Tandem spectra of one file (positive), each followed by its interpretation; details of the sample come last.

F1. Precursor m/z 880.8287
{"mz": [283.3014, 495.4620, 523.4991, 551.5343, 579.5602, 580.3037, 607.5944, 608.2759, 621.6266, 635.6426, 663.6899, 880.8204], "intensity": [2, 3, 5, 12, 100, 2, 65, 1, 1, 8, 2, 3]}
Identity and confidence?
Composition C55H110NO6+; not identified further. A better scan would help confirm this. Observed at 1774 s.

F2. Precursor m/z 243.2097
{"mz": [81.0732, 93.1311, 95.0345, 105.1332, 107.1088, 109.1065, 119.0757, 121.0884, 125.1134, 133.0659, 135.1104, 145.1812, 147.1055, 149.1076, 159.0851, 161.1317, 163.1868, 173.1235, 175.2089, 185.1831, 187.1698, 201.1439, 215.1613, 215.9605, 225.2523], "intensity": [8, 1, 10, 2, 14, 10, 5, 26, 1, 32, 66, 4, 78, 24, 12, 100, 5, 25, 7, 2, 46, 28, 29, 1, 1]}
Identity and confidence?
By mass alone: 161.1317 C12H17+. Observed at 1761 s.

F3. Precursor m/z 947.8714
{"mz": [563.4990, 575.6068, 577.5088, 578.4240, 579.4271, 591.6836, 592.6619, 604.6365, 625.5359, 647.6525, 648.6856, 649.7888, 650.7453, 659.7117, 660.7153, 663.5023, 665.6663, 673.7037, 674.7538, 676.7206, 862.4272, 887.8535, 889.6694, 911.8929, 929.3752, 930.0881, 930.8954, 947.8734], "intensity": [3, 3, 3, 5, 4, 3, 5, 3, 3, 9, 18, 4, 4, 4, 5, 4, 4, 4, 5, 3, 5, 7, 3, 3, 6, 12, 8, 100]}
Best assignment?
Ion formula probably C59H115N2O6+. A better scan would help confirm this. Observed at 1773 s.

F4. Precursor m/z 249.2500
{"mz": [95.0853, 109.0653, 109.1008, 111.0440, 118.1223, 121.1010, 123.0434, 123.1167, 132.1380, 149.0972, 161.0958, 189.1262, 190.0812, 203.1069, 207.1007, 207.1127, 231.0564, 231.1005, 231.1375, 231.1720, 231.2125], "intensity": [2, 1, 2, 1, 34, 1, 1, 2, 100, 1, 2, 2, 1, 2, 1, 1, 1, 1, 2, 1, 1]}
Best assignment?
No annotation. Observed at 1753 s.

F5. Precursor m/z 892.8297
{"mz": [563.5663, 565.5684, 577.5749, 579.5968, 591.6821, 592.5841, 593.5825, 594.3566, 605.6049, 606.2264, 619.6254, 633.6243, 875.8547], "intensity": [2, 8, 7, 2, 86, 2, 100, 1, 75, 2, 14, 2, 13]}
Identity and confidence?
Ion formula probably C56H110NO6+. Observed at 1739 s.

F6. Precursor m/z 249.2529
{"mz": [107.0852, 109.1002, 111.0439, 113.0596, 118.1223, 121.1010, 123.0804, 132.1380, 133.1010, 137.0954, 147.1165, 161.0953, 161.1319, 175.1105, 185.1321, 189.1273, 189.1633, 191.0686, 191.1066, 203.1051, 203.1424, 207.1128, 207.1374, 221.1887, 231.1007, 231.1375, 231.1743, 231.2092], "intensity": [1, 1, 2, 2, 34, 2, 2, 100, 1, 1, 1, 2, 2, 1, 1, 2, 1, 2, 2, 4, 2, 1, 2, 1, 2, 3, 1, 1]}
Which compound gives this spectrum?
By mass alone: 132.1380 C7H18NO+, 118.1223 C6H16NO+. Observed at 1806 s.

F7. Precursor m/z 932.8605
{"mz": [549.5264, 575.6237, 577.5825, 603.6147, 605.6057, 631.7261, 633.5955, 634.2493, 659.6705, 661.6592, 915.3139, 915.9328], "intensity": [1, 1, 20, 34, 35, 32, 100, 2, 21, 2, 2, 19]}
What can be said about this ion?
Ion formula probably C59H114NO6+. Observed at 1768 s.

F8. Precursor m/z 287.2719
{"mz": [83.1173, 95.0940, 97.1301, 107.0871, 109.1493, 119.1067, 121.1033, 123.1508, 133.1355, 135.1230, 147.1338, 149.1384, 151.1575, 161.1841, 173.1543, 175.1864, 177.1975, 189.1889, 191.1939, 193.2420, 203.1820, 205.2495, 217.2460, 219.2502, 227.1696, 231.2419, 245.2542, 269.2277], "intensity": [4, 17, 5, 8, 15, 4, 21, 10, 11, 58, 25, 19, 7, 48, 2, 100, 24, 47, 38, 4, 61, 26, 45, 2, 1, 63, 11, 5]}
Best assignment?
Composition C21H35+; not identified further. A better scan would help confirm this. Some main peaks are unassigned, so the spectrum may be mixed. Observed at 1764 s.

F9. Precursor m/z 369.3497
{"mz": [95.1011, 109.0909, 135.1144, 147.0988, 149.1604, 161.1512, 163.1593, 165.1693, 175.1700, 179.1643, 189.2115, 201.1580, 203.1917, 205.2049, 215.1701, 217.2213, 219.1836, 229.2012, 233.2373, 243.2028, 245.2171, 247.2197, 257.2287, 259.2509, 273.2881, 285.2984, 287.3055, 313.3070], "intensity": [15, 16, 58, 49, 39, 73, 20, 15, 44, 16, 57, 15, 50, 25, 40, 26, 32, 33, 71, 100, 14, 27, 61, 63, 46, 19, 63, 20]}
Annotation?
Ion formula probably C27H45+. A better scan would help confirm this. Some main peaks are unassigned, so the spectrum may be mixed. Observed at 1766 s.

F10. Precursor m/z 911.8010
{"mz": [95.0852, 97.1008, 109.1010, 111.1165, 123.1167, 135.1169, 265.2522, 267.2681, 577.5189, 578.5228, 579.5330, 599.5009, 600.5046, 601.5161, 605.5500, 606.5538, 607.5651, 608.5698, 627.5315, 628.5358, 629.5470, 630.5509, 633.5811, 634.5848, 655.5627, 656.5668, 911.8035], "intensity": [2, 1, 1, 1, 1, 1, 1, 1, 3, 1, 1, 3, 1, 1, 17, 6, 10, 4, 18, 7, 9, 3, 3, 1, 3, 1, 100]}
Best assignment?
Ion C57H108NaO6+, likely [M+Na]+ of C57H108O6; structure open. Estimated probability 0.87. Observed at 1769 s.
Peak formulas, by exact mass: m/z 95.0852 C7H11+ | m/z 97.1008 C7H13+ | m/z 109.1010 C8H13+ | m/z 123.1167 C9H15+ | m/z 265.2522 C18H33O+ | m/z 267.2681 C18H35O+ | m/z 577.5189 C37H69O4+ | m/z 599.5009 C37H68NaO4+ | m/z 605.5500 C39H73O4+ | m/z 607.5651 C39H75O4+ | m/z 627.5315 C39H72NaO4+ | m/z 633.5811 C41H77O4+ | m/z 655.5627 C41H76NaO4+ | m/z 911.8035 precursor

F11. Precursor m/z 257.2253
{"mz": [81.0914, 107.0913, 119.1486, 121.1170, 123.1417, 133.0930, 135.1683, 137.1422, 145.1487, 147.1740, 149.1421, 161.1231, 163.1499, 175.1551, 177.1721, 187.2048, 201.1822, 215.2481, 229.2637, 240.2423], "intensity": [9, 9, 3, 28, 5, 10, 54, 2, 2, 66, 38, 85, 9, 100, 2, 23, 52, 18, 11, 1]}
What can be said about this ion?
Composition C19H29+; not identified further. A better scan would help confirm this. Some main peaks are unassigned, so the spectrum may be mixed. Observed at 1762 s.

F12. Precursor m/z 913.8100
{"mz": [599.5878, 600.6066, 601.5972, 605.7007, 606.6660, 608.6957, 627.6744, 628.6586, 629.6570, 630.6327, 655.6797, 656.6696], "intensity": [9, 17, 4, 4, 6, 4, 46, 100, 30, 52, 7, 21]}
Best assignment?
Ion formula probably C59H107O6+. What was isolated is the M+2 isotope of that ion. Observed at 1773 s.

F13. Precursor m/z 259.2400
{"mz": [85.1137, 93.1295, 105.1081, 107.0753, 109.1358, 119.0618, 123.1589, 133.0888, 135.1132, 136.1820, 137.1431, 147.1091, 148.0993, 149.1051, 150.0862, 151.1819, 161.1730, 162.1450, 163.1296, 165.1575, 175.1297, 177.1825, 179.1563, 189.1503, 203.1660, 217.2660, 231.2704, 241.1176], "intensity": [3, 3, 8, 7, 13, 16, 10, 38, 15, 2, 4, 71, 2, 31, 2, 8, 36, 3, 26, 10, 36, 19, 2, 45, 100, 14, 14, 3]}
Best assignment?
Composition C19H31+; not identified further. A better scan would help confirm this. Some main peaks are unassigned, so the spectrum may be mixed. Observed at 1764 s.

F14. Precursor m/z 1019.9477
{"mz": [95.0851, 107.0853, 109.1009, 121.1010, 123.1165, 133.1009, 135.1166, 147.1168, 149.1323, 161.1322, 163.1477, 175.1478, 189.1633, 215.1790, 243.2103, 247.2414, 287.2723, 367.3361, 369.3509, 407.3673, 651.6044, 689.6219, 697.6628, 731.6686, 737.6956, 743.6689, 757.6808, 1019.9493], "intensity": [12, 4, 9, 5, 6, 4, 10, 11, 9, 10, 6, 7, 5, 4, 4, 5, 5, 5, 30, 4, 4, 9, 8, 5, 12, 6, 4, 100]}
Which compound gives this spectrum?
[M+H]+ of C72H122O2; a weak lead is CC(C)CCCC(C)C1CCC2C3CC=C4CC(CCCCCCCCC=CCCCCCCCC(=O)OC5CCC6(C)C(=CCC7C6CCC6(C)C(C(C)CCCC(C)C)CCC76)C5)CCC4(C)C3CCC12C or something close to it. Estimated probability 0.50. Observed at 1759 s.
Possible structures for C72H122O2 [M+H]+ (probability): CC(C)CCCC(C)C1CCC2C3CC=C4CC(CCCCCCCCC=CCCCCCCCC(=O)OC5CCC6(C)C(=CCC7C6CCC6(C)C(C(C)CCCC(C)C)CCC76)C5)CCC4(C)C3CCC12C 0.40 | not listed 0.60
Peak formulas, by exact mass: m/z 95.0851 C7H11+ | m/z 107.0853 C8H11+ | m/z 109.1009 C8H13+ | m/z 121.1010 C9H13+ | m/z 123.1165 C9H15+ | m/z 133.1009 C10H13+ | m/z 135.1166 C10H15+ | m/z 147.1168 C11H15+ | m/z 149.1323 C11H17+ | m/z 161.1322 C12H17+ | m/z 163.1477 C12H19+ | m/z 175.1478 C13H19+ | m/z 189.1633 C14H21+ | m/z 215.1790 C16H23+ | m/z 243.2103 C18H27+ | m/z 247.2414 C18H31+ | m/z 287.2723 C21H35+ | m/z 367.3361 C27H43+ | m/z 369.3509 C27H45+ | m/z 407.3673 C30H47+ | m/z 651.6044 C45H79O2+ | m/z 689.6219 C48H81O2+ | m/z 697.6628 C51H85+ | m/z 731.6686 C51H87O2+ | m/z 737.6956 C54H89+ | m/z 743.6689 C52H87O2+ | m/z 757.6808 C53H89O2+ | m/z 1019.9493 precursor

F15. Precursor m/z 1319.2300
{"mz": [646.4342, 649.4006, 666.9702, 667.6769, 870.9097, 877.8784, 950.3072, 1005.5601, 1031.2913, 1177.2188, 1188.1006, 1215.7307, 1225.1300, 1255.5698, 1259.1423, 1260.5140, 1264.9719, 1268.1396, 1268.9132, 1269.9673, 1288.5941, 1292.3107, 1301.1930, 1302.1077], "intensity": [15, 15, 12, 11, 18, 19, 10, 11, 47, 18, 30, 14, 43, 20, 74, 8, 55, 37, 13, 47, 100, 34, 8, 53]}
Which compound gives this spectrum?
Composition C90H160NO4+; not identified further. Another ion of the same compound would help confirm this. Observed at 1758 s.

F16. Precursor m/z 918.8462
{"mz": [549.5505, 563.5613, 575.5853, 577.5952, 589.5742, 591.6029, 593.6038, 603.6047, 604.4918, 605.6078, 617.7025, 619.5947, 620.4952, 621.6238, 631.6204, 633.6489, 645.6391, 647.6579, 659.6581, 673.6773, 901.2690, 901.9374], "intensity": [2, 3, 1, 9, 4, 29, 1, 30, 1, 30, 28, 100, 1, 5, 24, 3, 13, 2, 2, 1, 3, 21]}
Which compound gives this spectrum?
Ion formula probably C58H112NO6+. Observed at 1745 s.

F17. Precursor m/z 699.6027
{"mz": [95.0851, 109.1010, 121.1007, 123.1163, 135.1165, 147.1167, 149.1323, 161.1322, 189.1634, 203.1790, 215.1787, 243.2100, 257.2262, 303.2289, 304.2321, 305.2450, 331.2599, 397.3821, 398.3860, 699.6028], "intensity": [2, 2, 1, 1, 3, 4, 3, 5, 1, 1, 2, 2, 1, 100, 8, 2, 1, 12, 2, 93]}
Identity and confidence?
[M+Na]+ of C47H80O2; probably SE 29:1/18:2, CCCCCC=CCC=CCCCCCCCC(=O)OC1CCC2(C)C(=CCC3C2CCC2(C)C(C(C)CCC(CC)C(C)C)CCC32)C1 or a near isomer. Likely class: Steroids and steroid derivatives. Estimated probability 0.79. Observed at 1751 s.
Possible structures for C47H80O2 [M+Na]+ (probability): SE 29:1/18:2, CCCCCC=CCC=CCCCCCCCC(=O)OC1CCC2(C)C(=CCC3C2CCC2(C)C(C(C)CCC(CC)C(C)C)CCC32)C1 0.79 | not listed 0.21
Peak formulas, by exact mass: m/z 147.1167 C11H15+ | m/z 161.1322 C12H17+ | m/z 303.2289 C18H32NaO2+ | m/z 397.3821 C29H49+ | m/z 699.6028 precursor

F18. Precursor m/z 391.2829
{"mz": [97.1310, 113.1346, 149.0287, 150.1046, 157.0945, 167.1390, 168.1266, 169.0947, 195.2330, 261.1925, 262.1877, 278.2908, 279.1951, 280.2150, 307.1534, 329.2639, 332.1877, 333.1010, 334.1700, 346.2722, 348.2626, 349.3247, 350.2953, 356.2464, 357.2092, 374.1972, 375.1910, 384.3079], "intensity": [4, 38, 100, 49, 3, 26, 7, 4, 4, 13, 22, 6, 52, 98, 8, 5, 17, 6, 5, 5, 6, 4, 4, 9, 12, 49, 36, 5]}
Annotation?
Ion formula probably C24H39O4+. Some main peaks are unassigned, so the spectrum may be mixed. Observed at 1794 s.

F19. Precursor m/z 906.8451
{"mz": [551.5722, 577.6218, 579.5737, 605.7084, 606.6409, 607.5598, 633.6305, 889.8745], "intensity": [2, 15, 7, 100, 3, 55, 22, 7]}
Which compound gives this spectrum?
Composition C57H112NO6+; not identified further. Observed at 1768 s.

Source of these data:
Organism: Homo sapiens
Acquired on: LTQ Velos ETD
This injection: clinical group: reference population, no known metabolic disease; method: LC-MS/MS lipidomics positive mode; material: blood plasma
Dataset: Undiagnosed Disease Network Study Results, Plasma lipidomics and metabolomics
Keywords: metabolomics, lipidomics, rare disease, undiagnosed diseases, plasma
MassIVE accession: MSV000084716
